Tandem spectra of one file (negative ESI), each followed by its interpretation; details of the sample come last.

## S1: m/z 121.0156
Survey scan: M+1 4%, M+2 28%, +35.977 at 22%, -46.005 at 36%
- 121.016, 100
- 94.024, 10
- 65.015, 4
Best ion formula, uncertain: C4HN4O-. A better scan would help confirm this. Observed at 7.2 min. Collision energy 40.

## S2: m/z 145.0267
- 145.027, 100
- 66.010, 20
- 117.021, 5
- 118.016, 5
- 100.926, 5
Likely formula C5H2N6 ([M-H]-, ion C5HN6-). The spectrum may be mixed. Observed at 7.2 min. Collision energy 40.

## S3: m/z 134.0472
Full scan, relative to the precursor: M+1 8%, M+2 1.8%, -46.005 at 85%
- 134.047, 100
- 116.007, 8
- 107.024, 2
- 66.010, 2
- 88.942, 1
The ion is C5H4N5-. Observed at 7.2 min. Collision energy 10.

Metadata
Mass spectrometer: Thermo Orbitrap Exploris 120
Run type: pooled QC
This injection: chromatography: HILIC; Premier ZHILIC column (2.1 × 100 mm, 1.7 μm); material: Colon
Project: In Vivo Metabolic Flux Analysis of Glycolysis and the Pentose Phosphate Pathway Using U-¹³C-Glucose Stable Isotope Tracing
